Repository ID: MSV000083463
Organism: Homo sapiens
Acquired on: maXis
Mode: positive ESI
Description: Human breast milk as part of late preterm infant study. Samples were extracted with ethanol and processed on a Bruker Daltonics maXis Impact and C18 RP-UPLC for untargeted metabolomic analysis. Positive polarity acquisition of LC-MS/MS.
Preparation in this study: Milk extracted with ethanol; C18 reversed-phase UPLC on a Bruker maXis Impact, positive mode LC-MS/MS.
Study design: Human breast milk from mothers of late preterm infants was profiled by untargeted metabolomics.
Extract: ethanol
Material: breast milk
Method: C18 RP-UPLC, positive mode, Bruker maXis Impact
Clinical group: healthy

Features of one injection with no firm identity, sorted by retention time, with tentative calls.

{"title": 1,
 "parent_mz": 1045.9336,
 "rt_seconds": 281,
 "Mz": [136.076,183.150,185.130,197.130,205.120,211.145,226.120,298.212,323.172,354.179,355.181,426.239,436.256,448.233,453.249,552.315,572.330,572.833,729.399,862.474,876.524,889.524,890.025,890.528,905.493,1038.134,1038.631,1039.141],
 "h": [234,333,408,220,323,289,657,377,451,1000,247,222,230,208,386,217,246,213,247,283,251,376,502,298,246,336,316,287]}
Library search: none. No formula scored well.

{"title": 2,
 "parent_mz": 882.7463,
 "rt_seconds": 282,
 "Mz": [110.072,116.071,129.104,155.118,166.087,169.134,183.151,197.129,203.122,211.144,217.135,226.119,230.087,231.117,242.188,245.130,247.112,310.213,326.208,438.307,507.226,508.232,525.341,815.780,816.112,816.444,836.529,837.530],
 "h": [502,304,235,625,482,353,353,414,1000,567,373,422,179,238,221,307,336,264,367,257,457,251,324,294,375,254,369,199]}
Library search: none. No formula scored well. Small ions: 155.118 C8H15N2O+, 116.071 C5H10NO2+.

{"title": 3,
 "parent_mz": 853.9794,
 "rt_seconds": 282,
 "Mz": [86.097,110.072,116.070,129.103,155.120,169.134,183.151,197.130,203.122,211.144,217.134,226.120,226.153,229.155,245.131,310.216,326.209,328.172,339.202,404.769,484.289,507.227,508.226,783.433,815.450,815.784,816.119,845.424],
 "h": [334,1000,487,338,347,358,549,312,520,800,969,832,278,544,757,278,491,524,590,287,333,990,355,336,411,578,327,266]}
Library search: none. No formula scored well. Small ions: 129.103 C6H13N2O+, 116.070 C5H10NO2+, 86.097 C5H12N+.

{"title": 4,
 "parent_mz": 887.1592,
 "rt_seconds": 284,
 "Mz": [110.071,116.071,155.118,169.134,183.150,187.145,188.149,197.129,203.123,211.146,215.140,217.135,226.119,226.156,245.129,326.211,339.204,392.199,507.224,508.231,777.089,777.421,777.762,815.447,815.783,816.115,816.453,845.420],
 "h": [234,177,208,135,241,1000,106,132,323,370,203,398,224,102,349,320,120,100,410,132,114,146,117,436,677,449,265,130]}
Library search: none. No formula scored well. Small ions: 116.071 C5H10NO2+.

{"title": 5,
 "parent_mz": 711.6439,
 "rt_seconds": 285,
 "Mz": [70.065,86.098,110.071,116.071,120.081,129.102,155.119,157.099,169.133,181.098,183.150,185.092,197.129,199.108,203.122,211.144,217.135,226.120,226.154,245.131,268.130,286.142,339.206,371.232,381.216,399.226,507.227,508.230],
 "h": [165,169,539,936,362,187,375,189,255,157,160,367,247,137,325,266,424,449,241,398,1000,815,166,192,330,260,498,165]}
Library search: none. No formula scored well. Small ions: 155.119 C8H15N2O+, 120.081 C8H10N+, 116.071 C5H10NO2+, 110.071 C5H8N3+, 70.065 C4H8N+.

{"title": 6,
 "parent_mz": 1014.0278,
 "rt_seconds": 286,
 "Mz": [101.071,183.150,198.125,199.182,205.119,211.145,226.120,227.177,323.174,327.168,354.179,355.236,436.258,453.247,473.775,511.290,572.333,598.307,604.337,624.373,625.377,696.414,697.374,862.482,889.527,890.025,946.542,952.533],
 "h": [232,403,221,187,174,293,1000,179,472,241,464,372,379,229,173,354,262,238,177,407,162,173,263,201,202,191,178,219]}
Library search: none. No formula scored well. Small ions: 101.071 C4H9N2O+.

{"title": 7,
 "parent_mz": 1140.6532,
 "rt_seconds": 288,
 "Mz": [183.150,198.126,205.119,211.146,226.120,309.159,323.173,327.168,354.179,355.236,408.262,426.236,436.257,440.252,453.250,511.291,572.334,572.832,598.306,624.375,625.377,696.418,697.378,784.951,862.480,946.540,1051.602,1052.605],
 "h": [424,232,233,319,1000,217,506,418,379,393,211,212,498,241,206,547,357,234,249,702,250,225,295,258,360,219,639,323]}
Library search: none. No formula scored well.

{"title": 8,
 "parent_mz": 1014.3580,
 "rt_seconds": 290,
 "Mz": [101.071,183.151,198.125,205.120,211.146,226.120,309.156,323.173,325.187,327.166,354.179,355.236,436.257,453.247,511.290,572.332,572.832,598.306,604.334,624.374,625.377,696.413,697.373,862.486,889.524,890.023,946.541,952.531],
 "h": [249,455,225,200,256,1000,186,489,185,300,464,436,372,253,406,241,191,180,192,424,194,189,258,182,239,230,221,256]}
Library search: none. No formula scored well. Small ions: 101.071 C4H9N2O+.

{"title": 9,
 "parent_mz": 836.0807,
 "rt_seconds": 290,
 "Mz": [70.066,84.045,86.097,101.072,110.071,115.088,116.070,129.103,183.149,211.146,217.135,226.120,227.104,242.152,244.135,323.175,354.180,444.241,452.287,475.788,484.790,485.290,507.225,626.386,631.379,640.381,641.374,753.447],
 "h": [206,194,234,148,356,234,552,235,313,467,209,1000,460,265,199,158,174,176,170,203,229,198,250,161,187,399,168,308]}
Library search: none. No formula scored well. Small ions: 129.103 C6H13N2O+, 116.070 C5H10NO2+, 115.088 C5H11N2O+, 110.071 C5H8N3+, 101.072 C4H9N2O+, 86.097 C5H12N+, 84.045 C4H6NO+, 70.066 C4H8N+.

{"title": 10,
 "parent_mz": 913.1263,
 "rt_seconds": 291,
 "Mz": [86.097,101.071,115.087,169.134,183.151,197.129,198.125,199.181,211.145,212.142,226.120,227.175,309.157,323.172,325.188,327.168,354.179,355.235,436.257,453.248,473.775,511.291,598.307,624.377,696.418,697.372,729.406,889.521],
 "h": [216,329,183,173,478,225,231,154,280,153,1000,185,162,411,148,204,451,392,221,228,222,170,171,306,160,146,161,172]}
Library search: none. No formula scored well. Small ions: 115.087 C5H11N2O+, 101.071 C4H9N2O+, 86.097 C5H12N+.

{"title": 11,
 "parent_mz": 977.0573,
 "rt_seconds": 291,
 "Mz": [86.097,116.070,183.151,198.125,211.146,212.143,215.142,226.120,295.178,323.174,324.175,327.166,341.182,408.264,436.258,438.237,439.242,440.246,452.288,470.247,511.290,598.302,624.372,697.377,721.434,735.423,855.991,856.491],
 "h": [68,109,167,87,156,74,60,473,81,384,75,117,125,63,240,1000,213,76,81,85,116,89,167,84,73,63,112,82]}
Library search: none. No formula scored well. Small ions: 116.070 C5H10NO2+, 86.097 C5H12N+.

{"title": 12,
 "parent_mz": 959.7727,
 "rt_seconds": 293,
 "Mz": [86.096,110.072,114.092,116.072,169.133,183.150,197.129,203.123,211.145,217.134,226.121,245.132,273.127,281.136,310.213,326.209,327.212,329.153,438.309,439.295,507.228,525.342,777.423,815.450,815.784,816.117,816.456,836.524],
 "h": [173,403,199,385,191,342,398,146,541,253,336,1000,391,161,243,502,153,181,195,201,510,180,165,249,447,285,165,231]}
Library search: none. No formula scored well. Small ions: 114.092 C6H12NO+, 86.096 C5H12N+.

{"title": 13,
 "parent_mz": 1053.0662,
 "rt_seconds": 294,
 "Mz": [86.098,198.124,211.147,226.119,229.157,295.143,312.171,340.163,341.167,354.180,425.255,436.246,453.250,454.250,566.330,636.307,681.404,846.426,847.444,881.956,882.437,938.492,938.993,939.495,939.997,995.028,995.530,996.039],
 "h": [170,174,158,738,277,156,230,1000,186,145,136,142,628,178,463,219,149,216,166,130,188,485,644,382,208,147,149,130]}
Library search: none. No formula scored well.

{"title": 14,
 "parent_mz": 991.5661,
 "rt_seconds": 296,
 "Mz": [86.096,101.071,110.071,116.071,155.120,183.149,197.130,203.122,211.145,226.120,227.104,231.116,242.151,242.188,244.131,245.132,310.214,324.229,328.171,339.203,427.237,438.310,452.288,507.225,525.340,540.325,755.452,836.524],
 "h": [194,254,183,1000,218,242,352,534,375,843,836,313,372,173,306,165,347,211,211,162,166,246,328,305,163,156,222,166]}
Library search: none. No formula scored well. Small ions: 116.071 C5H10NO2+, 101.071 C4H9N2O+, 86.096 C5H12N+.

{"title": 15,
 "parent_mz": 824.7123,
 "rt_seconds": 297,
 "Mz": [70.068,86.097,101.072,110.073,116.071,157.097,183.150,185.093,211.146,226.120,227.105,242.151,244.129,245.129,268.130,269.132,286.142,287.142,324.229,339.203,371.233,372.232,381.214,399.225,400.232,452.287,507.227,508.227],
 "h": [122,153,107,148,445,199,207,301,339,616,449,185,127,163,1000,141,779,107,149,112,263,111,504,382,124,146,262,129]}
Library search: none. No formula scored well. Small ions: 116.071 C5H10NO2+, 86.097 C5H12N+.

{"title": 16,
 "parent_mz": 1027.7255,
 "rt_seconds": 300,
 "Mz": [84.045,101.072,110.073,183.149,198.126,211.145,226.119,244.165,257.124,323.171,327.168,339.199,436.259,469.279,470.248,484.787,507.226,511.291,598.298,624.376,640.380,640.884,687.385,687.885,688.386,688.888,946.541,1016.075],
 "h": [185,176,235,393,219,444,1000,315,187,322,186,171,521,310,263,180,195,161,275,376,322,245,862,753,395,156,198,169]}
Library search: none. No formula scored well. Small ions: 101.072 C4H9N2O+, 84.045 C4H6NO+.

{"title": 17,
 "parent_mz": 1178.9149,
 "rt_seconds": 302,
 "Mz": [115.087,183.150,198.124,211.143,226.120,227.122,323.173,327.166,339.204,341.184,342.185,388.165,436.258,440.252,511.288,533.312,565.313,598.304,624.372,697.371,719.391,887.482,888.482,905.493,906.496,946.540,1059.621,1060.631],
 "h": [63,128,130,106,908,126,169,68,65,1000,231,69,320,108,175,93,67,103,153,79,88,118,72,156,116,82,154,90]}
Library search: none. No formula scored well. Small ions: 115.087 C5H11N2O+.

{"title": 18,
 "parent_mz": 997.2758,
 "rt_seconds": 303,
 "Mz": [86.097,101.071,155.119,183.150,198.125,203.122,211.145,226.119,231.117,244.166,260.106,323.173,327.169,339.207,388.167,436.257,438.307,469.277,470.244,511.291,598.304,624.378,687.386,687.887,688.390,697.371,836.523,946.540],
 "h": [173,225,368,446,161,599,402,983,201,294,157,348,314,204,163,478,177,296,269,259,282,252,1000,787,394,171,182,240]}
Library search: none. No formula scored well. Small ions: 101.071 C4H9N2O+, 86.097 C5H12N+.

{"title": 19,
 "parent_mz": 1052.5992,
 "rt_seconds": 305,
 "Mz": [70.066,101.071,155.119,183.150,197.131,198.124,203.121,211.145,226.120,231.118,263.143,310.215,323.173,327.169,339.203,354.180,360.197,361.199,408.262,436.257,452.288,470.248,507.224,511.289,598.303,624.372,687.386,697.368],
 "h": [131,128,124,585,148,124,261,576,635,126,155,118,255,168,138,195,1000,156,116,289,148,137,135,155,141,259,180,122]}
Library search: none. No formula scored well. Small ions: 155.119 C8H15N2O+, 101.071 C4H9N2O+, 70.066 C4H8N+.
